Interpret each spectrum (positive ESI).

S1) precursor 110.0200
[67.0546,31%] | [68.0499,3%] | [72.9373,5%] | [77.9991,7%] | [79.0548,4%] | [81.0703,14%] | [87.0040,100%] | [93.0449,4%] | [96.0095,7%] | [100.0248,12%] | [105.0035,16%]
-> Likely magnesium adduct ion: MgC2H4N3O+. A better scan would help confirm this. Estimated probability 0.90. Elutes at 4.0 min.

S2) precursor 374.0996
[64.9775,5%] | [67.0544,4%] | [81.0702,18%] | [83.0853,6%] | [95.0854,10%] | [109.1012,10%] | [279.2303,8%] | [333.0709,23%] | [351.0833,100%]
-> Fragments with one fitting formula: 109.1012 C8H13+, 95.0854 C7H11+, 83.0853 C6H11+, 81.0702 C6H9+. Elutes at 4.0 min.

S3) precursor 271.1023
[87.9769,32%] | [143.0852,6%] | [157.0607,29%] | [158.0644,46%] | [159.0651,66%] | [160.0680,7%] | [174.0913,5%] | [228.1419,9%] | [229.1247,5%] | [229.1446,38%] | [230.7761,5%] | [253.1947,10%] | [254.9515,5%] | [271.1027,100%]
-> Fragments with one fitting formula: 157.0607 C6H9N2O3+. Elutes at 4.0 min.

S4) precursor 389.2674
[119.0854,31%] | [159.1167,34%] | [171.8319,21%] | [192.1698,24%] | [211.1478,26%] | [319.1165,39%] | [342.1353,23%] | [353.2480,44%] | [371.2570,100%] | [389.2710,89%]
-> Best ion formula, uncertain: C24H37O4+. Likely class: Steroids and steroid derivatives. Estimated probability 0.86. Elutes at 4.0 min.
Peak formulas, by exact mass: 119.0854: C9H11+; 159.1167: C12H15+; 211.1478: C16H19+; 353.2480: C24H33O2+ (loss of 2 H2O); 371.2570: C24H35O3+ (loss of H2O); 389.2710: C24H37O4+ (precursor)

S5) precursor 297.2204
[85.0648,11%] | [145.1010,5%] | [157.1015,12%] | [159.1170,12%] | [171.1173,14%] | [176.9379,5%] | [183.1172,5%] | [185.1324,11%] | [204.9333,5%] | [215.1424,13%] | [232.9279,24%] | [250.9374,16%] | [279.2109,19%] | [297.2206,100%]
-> The ion is C21H29O+. A better scan would help confirm this. Estimated probability 0.92. Elutes at 4.0 min.
Peak formulas, by exact mass: 85.0648: C5H9O+; 145.1010: C11H13+; 157.1015: C12H13+; 159.1170: C12H15+; 171.1173: C13H15+; 183.1172: C14H15+; 185.1324: C14H17+; 215.1424: C15H19O+ (loss of C6H10); 279.2109: C21H27+ (loss of H2O); 297.2206: C21H29O+ (precursor)

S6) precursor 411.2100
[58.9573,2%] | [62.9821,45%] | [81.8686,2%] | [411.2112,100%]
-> Best ion formula, uncertain: C24H31N2O2S+. Elutes at 4.1 min.

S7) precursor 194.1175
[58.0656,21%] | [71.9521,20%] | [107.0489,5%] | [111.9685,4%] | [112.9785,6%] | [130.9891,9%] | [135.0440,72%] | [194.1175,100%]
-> C11H16NO2+; most likely C11H16NO2 as [M]+. No structure assigned. Estimated probability 0.81. Elutes at 4.1 min.
Peak formulas, by exact mass: 58.0656: C3H8N+; 107.0489: C7H7O+ (loss of C4H9NO); 135.0440: C8H7O2+ (loss of C3H9N); 194.1175: C11H16NO2+ (precursor)
Possible structures for C11H16NO2 [M]+ (probability): (4-carboxyphenyl)methyl-trimethylazanium, C[N+](C)(C)Cc1ccc(C(=O)O)cc1 48%; (3-carboxyphenyl)methyl-trimethylazanium, C[N+](C)(C)Cc1cccc(C(=O)O)c1 3%; something else 49%

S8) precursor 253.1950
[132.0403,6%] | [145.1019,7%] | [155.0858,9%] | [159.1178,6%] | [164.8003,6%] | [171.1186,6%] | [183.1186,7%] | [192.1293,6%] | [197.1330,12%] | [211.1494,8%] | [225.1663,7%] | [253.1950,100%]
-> The ion is C19H25+. A better scan would help confirm this. Elutes at 4.1 min.

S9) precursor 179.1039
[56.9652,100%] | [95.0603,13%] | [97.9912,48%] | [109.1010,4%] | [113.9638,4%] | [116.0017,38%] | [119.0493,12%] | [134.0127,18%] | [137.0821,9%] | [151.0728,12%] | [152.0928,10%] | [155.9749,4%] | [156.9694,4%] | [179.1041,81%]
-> The ion is C9H16NaO2+. This ion alone may not settle the call. Much of the strong signal is not assigned to this ion. Elutes at 4.1 min.

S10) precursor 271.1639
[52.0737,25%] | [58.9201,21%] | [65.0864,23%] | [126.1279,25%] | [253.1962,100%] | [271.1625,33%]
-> Reads as inorganic or metal-containing ion. A better scan would help confirm this. Estimated probability 0.78. Elutes at 4.1 min.

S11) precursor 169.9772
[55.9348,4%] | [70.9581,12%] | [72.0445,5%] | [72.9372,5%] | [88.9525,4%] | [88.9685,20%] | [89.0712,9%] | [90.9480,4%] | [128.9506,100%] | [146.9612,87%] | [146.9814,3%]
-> Reads as inorganic or metal-containing ion. Estimated probability 0.80. Elutes at 4.1 min.

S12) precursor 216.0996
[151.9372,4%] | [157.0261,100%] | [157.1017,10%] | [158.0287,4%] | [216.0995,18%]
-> Best ion formula, uncertain: C11H15NNaO2+. Estimated probability 0.72. Elutes at 4.1 min.
Peak formulas, by exact mass: 157.0261: C8H6NaO2+ (loss of C3H9N); 216.0995: C11H15NNaO2+ (precursor)

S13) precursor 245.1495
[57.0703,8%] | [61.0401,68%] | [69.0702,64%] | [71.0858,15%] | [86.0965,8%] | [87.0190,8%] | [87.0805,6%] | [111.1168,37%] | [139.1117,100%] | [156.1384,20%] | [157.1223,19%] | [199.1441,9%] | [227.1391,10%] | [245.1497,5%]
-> [M+H]+ of C11H20N2O4; best candidate, uncertain: 2-(carbamoylcarbamoyl)-2-ethyl-3-methylhexanoic acid, CCCC(C)C(CC)(C(=O)O)C(=O)NC(N)=O. Likely class: Carboxylic acids and derivatives. Estimated probability 0.67. Elutes at 4.2 min.
Peak formulas, by exact mass: 57.0703: C4H9+; 69.0702: C5H9+; 71.0858: C5H11+; 86.0965: C5H12N+; 87.0190: C2H3N2O2+; 87.0805: C5H11O+; 111.1168: C8H15+; 139.1117: C9H15O+; 156.1384: C9H18NO+ (loss of C2H3NO3); 157.1223: C9H17O2+ (loss of C2H4N2O2); 199.1441: C10H19N2O2+ (loss of CH2O2); 227.1391: C11H19N2O3+ (loss of H2O); 245.1497: C11H21N2O4+ (precursor)
Possible structures for C11H20N2O4 [M+H]+ (probability): 2-(carbamoylcarbamoyl)-2-ethyl-3-methylhexanoic acid, CCCC(C)C(CC)(C(=O)O)C(=O)NC(N)=O 67%; something else 33%

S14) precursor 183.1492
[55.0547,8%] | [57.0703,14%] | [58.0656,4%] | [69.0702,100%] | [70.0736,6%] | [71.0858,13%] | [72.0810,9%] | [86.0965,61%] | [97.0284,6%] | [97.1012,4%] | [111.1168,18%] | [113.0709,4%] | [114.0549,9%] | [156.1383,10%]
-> C10H19N2O+; most likely C10H18N2O as [M+H]+. No structure assigned. Estimated probability 0.79. Elutes at 4.2 min.
Peak formulas, by exact mass: 55.0547: C4H7+; 57.0703: C4H9+; 69.0702: C5H9+; 71.0858: C5H11+; 72.0810: C4H10N+; 86.0965: C5H12N+ (loss of C5H7NO); 111.1168: C8H15+ (loss of C2H4N2O); 156.1383: C9H18NO+ (loss of HCN)

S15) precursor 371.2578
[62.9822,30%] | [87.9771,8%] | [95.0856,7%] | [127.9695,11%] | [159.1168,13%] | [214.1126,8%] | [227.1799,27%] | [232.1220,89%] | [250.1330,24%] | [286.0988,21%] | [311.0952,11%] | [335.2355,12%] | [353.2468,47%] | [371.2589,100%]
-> The ion is C24H35O3+. A better scan would help confirm this. Elutes at 4.2 min.

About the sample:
Species: Rattus
MS platform: Q Exactive
Preparation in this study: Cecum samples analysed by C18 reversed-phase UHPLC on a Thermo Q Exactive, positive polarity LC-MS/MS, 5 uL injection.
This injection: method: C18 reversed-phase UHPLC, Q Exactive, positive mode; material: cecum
Dataset: SEED - Rat Cecum
